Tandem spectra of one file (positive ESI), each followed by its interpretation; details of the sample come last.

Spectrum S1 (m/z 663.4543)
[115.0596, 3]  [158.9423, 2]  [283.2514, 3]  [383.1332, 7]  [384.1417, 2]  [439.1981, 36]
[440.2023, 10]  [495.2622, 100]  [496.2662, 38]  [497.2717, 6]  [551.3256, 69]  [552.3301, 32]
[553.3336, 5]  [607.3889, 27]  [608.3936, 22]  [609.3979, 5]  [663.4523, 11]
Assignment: Ion formula C42H64O4P+; adduct and structure open. This scan alone may not settle the call. Retention time: 499 s.

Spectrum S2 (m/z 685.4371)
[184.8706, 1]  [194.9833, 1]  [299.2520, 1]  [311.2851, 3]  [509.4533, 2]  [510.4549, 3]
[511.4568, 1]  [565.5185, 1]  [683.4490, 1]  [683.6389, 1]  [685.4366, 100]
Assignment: Best ion formula, uncertain: C37H67O7P2+. This scan alone may not settle the call. Retention time: 437 s.

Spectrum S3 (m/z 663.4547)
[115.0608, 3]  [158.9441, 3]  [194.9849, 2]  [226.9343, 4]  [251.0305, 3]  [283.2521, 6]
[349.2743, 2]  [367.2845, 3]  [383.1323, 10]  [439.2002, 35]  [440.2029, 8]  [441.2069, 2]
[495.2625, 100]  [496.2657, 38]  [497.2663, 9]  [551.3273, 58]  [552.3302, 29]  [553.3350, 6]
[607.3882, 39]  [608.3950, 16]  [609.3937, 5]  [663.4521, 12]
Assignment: Ion formula C42H64O4P+; adduct and structure open. This scan alone may not settle the call. Retention time: 498 s.

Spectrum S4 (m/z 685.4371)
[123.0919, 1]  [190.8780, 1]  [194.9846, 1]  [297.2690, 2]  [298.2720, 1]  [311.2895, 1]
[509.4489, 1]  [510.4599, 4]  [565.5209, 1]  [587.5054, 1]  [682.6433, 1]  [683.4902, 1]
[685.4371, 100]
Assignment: Best ion formula, uncertain: C37H67O7P2+. This scan alone may not settle the call. Retention time: 436 s.

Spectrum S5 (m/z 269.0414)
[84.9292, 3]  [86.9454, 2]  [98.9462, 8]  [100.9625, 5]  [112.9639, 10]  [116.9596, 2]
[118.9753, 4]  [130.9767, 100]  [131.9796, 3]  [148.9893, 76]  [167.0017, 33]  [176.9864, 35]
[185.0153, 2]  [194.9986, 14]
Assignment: Likely inorganic or metal-containing ion. Retention time: 572 s.

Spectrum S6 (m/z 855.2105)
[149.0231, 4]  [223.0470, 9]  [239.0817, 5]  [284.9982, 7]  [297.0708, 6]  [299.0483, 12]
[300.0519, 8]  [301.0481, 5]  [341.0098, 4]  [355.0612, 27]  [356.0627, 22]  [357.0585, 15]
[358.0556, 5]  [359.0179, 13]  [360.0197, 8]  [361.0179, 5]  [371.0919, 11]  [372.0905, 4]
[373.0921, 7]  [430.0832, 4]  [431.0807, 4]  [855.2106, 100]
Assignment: Best ion formula, uncertain: C42H40NaO18+. This scan alone may not settle the call. Retention time: 458 s.
Peak assignments: 855.2106 C42H40NaO18+ precursor; 373.0921 C19H17O8+; 371.0919 C23H15O5+; 357.0585 C16H14NaO8+; 301.0481 C17H10NaO4+; 149.0231 C8H5O3+

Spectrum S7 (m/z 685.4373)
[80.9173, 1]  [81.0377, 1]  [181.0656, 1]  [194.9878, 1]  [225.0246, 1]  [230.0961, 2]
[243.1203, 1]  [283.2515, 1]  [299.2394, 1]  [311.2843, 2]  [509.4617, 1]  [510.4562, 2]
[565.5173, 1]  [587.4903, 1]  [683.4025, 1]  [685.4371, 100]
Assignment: Best ion formula, uncertain: C37H67O7P2+. This scan alone may not settle the call. Retention time: 439 s.

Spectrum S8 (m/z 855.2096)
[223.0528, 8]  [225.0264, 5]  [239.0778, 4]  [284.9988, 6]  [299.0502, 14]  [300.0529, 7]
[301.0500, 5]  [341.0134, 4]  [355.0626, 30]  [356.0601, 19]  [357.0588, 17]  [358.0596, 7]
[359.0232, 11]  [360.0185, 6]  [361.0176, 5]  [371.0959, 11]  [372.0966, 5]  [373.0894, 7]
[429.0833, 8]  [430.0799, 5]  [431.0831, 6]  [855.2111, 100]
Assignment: Best ion formula, uncertain: C42H40NaO18+. This scan alone may not settle the call. Retention time: 456 s.
Peak assignments: 855.2111 C42H40NaO18+ precursor; 373.0894 C17H18NaO8+; 371.0959 C14H20NaO10+; 361.0176 C14H10NaO10+; 359.0232 C11H12NaO12+; 357.0588 C16H14NaO8+; 355.0626 C13H16NaO10+; 341.0134 C13H9O11+

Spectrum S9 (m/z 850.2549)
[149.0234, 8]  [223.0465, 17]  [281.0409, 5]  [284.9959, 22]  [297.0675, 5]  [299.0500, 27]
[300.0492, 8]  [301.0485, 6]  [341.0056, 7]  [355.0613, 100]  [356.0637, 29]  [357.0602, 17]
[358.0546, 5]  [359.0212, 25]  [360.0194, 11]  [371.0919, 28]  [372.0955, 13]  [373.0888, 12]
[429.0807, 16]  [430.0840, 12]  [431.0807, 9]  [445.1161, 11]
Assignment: Best ion formula, uncertain: C42H44NO18+. Another ion of the same compound would help confirm this. Retention time: 458 s.
Peak assignments: 445.1161 C25H19NO7+•; 431.0807 C17H19O13+; 429.0807 C21H17O10+; 371.0919 C23H15O5+; 360.0194 C12H10NO12+; 358.0546 C17H12NO8+; 357.0602 C18H13O8+; 284.9959 C6H7NO12+•; 149.0234 C8H5O3+

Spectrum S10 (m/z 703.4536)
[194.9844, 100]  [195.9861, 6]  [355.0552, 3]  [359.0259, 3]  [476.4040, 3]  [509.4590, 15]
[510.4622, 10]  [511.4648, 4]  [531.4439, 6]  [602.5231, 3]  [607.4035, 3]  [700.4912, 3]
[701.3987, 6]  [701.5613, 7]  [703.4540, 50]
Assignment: Best ion formula, uncertain: C35H69NaO10P+. Retention time: 451 s.

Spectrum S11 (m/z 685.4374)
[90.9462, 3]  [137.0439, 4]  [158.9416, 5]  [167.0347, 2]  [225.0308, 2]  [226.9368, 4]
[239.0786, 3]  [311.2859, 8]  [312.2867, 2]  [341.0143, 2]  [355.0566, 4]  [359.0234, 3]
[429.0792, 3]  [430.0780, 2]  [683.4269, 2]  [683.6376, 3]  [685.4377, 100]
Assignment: Best ion formula, uncertain: C42H63NaO4P+. Another ion of the same compound would help confirm this. Retention time: 532 s.

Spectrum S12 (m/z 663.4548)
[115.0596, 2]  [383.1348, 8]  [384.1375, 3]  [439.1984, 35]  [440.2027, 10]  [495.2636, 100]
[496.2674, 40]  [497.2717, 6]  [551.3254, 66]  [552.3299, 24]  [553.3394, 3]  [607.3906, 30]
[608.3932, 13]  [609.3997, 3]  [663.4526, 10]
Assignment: Ion formula C42H64O4P+; adduct and structure open. This scan alone may not settle the call. Retention time: 502 s.

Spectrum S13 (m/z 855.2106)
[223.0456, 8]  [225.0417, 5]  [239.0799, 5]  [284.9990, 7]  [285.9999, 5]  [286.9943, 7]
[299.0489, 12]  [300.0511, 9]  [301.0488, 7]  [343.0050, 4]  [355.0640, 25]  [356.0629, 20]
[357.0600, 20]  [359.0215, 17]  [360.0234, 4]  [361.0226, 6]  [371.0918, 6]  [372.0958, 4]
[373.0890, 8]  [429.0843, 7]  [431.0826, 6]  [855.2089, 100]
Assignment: Best ion formula, uncertain: C42H40NaO18+. This scan alone may not settle the call. Retention time: 460 s.
Peak assignments: 855.2089 C42H40NaO18+ precursor; 429.0843 C12H22NaO15+; 373.0890 C17H18NaO8+; 372.0958 C21H17NaO5+•; 371.0918 C23H15O5+; 361.0226 C7H14NaO15+; 359.0215 C11H12NaO12+; 357.0600 C18H13O8+; 355.0640 C13H16NaO10+; 343.0050 C14H8NaO9+; 223.0456 C7H11O8+

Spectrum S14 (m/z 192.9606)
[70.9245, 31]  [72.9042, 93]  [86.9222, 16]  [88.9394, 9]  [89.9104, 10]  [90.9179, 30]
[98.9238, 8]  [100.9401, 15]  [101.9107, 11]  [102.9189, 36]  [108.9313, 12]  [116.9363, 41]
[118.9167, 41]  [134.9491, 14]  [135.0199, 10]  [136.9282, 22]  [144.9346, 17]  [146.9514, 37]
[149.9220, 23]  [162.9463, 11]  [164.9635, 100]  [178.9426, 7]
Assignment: Likely inorganic or metal-containing ion. Retention time: 569 s.

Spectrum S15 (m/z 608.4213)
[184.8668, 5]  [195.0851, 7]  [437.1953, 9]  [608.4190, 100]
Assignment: Best ion formula, uncertain: C31H64NO6P2+. This scan alone may not settle the call. Retention time: 477 s.

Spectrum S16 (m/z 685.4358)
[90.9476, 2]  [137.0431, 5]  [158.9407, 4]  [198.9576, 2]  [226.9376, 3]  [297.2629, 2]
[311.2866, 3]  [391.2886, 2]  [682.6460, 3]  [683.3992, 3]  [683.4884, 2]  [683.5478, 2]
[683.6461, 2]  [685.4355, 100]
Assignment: Best ion formula, uncertain: C42H63NaO4P+. Another ion of the same compound would help confirm this. Retention time: 538 s.

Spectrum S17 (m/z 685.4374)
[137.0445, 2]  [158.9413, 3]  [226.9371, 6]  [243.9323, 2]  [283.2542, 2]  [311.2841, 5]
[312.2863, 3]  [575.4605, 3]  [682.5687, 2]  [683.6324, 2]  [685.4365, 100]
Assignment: Best ion formula, uncertain: C42H63NaO4P+. Another ion of the same compound would help confirm this. Retention time: 536 s.

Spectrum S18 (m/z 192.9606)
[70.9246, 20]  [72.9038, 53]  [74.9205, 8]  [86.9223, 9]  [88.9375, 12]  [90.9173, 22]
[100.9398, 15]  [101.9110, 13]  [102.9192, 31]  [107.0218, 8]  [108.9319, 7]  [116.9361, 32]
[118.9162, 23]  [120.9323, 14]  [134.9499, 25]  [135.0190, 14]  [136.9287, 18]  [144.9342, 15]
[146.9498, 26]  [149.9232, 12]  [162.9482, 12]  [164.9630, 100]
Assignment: Likely inorganic or metal-containing ion. Retention time: 568 s.

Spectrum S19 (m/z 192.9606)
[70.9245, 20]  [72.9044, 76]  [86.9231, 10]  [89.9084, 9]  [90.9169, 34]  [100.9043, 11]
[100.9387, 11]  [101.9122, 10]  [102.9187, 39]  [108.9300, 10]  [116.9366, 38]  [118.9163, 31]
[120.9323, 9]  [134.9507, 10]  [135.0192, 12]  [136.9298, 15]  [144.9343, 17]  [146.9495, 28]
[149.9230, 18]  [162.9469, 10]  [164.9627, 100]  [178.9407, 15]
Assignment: Likely inorganic or metal-containing ion. Retention time: 571 s.

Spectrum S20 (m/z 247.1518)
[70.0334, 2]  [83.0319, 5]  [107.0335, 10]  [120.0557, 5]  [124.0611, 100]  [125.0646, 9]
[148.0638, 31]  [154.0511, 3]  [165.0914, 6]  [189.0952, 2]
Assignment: By mass alone: 107.0335 C3H7O4+. No confident formula. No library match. Retention time: 440 s.

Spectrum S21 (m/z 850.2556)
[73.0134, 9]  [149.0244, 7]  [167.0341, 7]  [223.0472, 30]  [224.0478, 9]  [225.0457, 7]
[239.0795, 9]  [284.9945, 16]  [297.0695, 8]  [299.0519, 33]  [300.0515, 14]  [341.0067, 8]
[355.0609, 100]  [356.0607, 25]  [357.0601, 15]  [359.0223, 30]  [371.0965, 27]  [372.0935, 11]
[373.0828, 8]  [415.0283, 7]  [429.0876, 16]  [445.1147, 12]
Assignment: Best ion formula, uncertain: C42H44NO18+. Another ion of the same compound would help confirm this. Retention time: 460 s.
Peak assignments: 445.1147 C25H19NO7+•; 429.0876 C14H21O15+; 415.0283 C19H11O11+; 371.0965 C16H19O10+; 357.0601 C18H13O8+; 356.0607 C14H14NO10+; 284.9945 C3H9O15+; 223.0472 C10H9NO5+•; 167.0341 C8H7O4+

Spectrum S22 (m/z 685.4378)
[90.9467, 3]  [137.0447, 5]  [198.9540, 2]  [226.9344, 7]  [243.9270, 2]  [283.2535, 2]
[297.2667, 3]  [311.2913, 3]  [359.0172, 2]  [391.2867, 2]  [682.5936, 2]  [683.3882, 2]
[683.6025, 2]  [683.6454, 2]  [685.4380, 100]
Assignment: Best ion formula, uncertain: C42H63NaO4P+. Another ion of the same compound would help confirm this. Retention time: 535 s.

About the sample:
Organism or sample type: Roseomonas sp.
Acquired on: impact HD
Preparation in this study: Cultures in TSB extracted by SPE Oasis HLB 96-well plate, eluted with 100% MeOH, resuspended in 80% MeOH with 1 uM amitriptyline. UPLC Kinetex C18 column, Bruker Maxis Impact Q-TOF, ESI positive mode.
Material: culture extract of skin isolate
Setting: human skin isolate
Extract: SPE HLB, 100% MeOH elution
Medium: TSB
Data set: Human Skin Microbiome Isolates
Accession: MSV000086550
